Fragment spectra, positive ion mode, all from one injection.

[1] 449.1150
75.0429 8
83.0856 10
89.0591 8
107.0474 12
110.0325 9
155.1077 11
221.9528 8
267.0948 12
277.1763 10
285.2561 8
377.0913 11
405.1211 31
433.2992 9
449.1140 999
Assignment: Low-mass fragments fit 89.0591 C4H9O2+, 83.0856 C6H11+. Often a marker: 89.0591 (polyethylene glycol unit); isomers are possible. No confident formula. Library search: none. Retention 2.0 min.

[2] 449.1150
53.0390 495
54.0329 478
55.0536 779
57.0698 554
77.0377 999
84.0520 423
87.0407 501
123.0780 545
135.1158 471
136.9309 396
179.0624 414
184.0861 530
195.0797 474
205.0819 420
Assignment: Low-mass fragments fit 77.0377 C6H5+, 57.0698 C4H9+, 55.0536 C4H7+, 54.0329 C3H4N+, 53.0390 C4H5+. No confident formula. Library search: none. Retention 2.0 min.

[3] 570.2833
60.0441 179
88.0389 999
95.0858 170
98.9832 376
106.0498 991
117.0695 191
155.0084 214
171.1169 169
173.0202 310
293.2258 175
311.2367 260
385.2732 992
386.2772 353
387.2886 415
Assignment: A weak lead: LPS 22:6, C28H44NO9P, [M+H]+. Confidence 0.57. Retention 2.0 min.
Peak assignments: 60.0441 C2H6NO+; 88.0389 C3H6NO2+; 95.0858 C7H11+; 98.9832 H4O4P+; 106.0498 C3H8NO3+; 117.0695 C9H9+; 171.1169 C13H15+; 173.0202 C3H10O6P+; 293.2258 C22H29+; 311.2367 C22H31O+; 387.2886 C25H39O3+

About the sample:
Source: Tunicata
Instrument: 6545 Q-TOF LC/MS
Preparation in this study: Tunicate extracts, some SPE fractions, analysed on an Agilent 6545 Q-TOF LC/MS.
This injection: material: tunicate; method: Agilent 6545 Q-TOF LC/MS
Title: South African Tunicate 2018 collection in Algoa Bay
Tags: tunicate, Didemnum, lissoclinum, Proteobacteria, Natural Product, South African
